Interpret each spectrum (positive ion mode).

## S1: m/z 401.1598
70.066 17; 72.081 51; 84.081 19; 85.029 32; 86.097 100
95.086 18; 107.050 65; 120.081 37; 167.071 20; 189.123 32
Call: Small ions: 120.081 C8H10N+, 107.050 C7H7O+, 95.086 C7H11+, 86.097 C5H12N+, 85.029 C4H5O2+, 84.081 C5H10N+, 72.081 C4H10N+, 70.066 C4H8N+. Formula: undetermined. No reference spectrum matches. RT 8.5 min.

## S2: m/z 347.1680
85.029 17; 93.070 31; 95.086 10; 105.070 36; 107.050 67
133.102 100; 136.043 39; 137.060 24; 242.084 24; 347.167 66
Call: C14H28NaO8+; most likely C14H28O8 as [M+Na]+. No structure assigned. Another ion of the same compound would help confirm this. Estimated probability 0.83. RT 8.5 min.
Peaks:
- 347.167: precursor
- 137.060: C8H9O2+
- 133.102: C10H13+
- 107.050: C7H7O+
- 105.070: C8H9+
- 95.086: C7H11+
- 93.070: C7H9+
- 85.029: C4H5O2+

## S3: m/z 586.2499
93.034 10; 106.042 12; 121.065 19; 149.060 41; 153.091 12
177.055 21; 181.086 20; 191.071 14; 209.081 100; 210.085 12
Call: Tentatively Citrusin B, COc1cc(C(O)C(CO)Oc2c(OC)cc(C=CCO)cc2OC)ccc1OC1OC(CO)C(O)C(O)C1O or a related isomer (C27H36O13, [M+NH4]+). Estimated probability 0.52. RT 8.5 min.
Peaks:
- 209.081: C11H13O4+
- 191.071: C11H11O3+
- 181.086: C10H13O3+
- 177.055: C10H9O3+
- 153.091: C9H13O2+
- 149.060: C9H9O2+
- 121.065: C8H9O+
- 106.042: C7H6O+•
- 93.034: C6H5O+
Candidates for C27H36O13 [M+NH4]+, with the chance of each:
- Citrusin B, COc1cc(C(O)C(CO)Oc2c(OC)cc(C=CCO)cc2OC)ccc1OC1OC(CO)C(O)C(O)C1O: 30%
- Guaiacylglycerol beta-sinapyl ether 7-O-glucoside, COc1cc(C(OC2OC(CO)C(O)C(O)C2O)C(CO)Oc2c(OC)cc(C=CCO)cc2OC)ccc1O: 11%
- COc1cc(C(O)C(CO)Oc2c(OC)cc(C=CCOC3OC(CO)C(O)C(O)C3O)cc2OC)ccc1O: 3%
- not listed: 56%

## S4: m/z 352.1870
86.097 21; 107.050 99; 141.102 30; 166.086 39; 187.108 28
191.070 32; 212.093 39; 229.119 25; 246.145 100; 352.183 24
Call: C17H26N3O5+; most likely C17H25N3O5 as [M+H]+. No structure assigned. Likely class: Carboxylic acids and derivatives. Estimated probability 0.89. RT 8.5 min.
Peaks:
- 246.145: C10H20N3O4+ (loss of C7H6O)
- 229.119: C10H17N2O4+ (loss of C7H9NO)
- 212.093: C10H14NO4+ (loss of C7H12N2O)
- 191.070: C11H11O3+ (loss of C6H15N3O2)
- 187.108: C8H15N2O3+ (loss of C9H11NO2)
- 166.086: C9H12NO2+ (loss of C8H14N2O3)
- 141.102: C7H13N2O+
- 107.050: C7H7O+
- 86.097: C5H12N+

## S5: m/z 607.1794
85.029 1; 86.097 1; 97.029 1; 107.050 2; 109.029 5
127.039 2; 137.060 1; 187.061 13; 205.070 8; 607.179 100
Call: Small ions: 109.029 C6H5O2+, 107.050 C7H7O+, 97.029 C5H5O2+, 86.097 C5H12N+, 85.029 C4H5O2+. Formula: undetermined. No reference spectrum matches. RT 8.5 min.

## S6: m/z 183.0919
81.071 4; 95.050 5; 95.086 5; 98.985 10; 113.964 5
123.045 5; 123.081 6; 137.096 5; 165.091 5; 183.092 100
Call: Small ions: 81.071 C6H9+. Formula: undetermined. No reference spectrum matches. RT 8.5 min.

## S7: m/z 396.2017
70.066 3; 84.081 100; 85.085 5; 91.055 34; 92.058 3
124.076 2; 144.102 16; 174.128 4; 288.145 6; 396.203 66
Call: Ion formula probably C20H30NO7+. Estimated probability 0.72. RT 8.4 min.
Peaks:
- 396.203: precursor
- 288.145: C13H22NO6+ (loss of C7H8O)
- 144.102: C7H14NO2+
- 91.055: C7H7+
- 84.081: C5H10N+

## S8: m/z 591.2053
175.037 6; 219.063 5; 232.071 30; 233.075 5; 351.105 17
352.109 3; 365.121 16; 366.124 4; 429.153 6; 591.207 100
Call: Tentatively Citrusin B, COc1cc(C(O)C(CO)Oc2c(OC)cc(C=CCO)cc2OC)ccc1OC1OC(CO)C(O)C(O)C1O or a related isomer (C27H36O13, [M+Na]+). Likely class: Lignan glycosides. Estimated probability 0.59. RT 8.5 min.
Peaks:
- 591.207: precursor
- 429.153: C21H26NaO8+ (loss of C6H10O5)
- 365.121: C16H22NaO8+
- 351.105: C15H20NaO8+
- 232.071: C11H13NaO4+•
- 219.063: C10H12NaO4+
- 175.037: C8H8NaO3+
Candidates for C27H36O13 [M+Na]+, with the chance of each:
- Citrusin B, COc1cc(C(O)C(CO)Oc2c(OC)cc(C=CCO)cc2OC)ccc1OC1OC(CO)C(O)C(O)C1O: 59%
- not listed: 41%

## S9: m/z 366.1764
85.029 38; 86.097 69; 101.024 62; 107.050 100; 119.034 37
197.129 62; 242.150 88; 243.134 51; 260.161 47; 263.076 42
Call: Small ions: 119.034 C4H7O4+, 107.050 C7H7O+, 101.024 C4H5O3+, 86.097 C5H12N+, 85.029 C4H5O2+. Formula: undetermined. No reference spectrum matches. RT 8.5 min.

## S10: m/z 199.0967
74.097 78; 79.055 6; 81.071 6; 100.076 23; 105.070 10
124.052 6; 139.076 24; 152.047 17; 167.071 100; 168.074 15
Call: C10H15O4+; most likely C10H14O4 as [M+H]+. No structure assigned. Estimated probability 0.88. RT 8.5 min.
Peaks:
- 167.071: C9H11O3+ (loss of CH4O)
- 152.047: C8H8O3+•
- 139.076: C8H11O2+ (loss of C2H4O2)
- 105.070: C8H9+ (loss of C2H6O4)
- 81.071: C6H9+ (loss of C4H6O4)
- 79.055: C6H7+ (loss of C4H8O4)

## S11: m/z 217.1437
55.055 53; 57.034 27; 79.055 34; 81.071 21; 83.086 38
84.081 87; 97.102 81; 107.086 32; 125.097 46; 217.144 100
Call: Small ions: 125.097 C8H13O+, 97.102 C7H13+, 84.081 C5H10N+, 83.086 C6H11+, 81.071 C6H9+. Formula: undetermined. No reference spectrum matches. RT 8.6 min.

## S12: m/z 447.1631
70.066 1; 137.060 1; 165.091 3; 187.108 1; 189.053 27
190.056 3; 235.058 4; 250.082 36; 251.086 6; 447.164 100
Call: Tentatively COc1cc(C(O)C(CO)Oc2c(OC)cc(CC(O)CO)cc2OC)ccc1O (C21H28O9, [M+Na]+). Likely class: Dibenzylbutane lignans. Estimated probability 0.66. RT 8.5 min.
Peaks:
- 447.164: precursor
- 250.082: C11H15NaO5+•
- 235.058: C10H12NaO5+
- 189.053: C9H10NaO3+
- 165.091: C10H13O2+
Candidates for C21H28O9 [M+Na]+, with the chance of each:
- COc1cc(C(O)C(CO)Oc2c(OC)cc(CC(O)CO)cc2OC)ccc1O: 66%
- COc1cc(C(O)C(CO)Oc2c(OC)cc(C(C)O)cc2OC)cc(OC)c1O: 7%
- not listed: 27%

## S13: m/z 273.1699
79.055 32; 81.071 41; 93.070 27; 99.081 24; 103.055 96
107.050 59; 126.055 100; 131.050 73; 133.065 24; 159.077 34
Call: C14H25O5+; most likely C14H24O5 as [M+H]+. No structure assigned. Estimated probability 0.77. RT 8.6 min.
Peaks:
- 133.065: C9H9O+ (loss of C5H16O4)
- 131.050: C9H7O+ (loss of C5H18O4)
- 107.050: C7H7O+ (loss of C7H18O4)
- 103.055: C8H7+ (loss of C6H18O5)
- 99.081: C6H11O+ (loss of C8H14O4)
- 93.070: C7H9+ (loss of C7H16O5)
- 81.071: C6H9+ (loss of C8H16O5)
- 79.055: C6H7+ (loss of C8H18O5)

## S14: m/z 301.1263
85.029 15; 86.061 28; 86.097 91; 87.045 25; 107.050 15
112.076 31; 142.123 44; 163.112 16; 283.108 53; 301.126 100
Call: Small ions: 163.112 C11H15O+, 142.123 C8H16NO+, 112.076 C6H10NO+, 107.050 C7H7O+, 87.045 C4H7O2+, 86.097 C5H12N+, 86.061 C4H8NO+, 85.029 C4H5O2+. Formula: undetermined. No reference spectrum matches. RT 8.4 min.

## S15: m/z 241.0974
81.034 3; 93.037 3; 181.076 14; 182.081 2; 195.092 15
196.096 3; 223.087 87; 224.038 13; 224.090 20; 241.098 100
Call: Tentatively O=C(O)CCc1nccc2c1[nH]c1ccccc12 (C14H12N2O2, [M+H]+). Likely class: Harmala alkaloids. Estimated probability 0.52. RT 8.5 min.
Peaks:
- 241.098: precursor
- 223.087: C14H11N2O+ (loss of H2O)
- 195.092: C13H11N2+ (loss of CH2O2)
- 181.076: C12H9N2+ (loss of C2H4O2)
Candidates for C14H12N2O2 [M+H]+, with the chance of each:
- O=C(O)CCc1nccc2c1[nH]c1ccccc12: 52%
- 1-[3-(hydroxymethyl)-9H-pyrido[3,4-b]indol-1-yl]ethanone, CC(=O)c1nc(CO)cc2c1[nH]c1ccccc12: 8%
- 3-(5H-pyrido[4,3-b]indol-6-yl)propanoic acid, O=C(O)CCc1cccc2c1[nH]c1ccncc12: 3%
- not listed: 37%

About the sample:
Species: Cyrtopodium glutiniferum
MS platform: Q Exactive Plus
Preparation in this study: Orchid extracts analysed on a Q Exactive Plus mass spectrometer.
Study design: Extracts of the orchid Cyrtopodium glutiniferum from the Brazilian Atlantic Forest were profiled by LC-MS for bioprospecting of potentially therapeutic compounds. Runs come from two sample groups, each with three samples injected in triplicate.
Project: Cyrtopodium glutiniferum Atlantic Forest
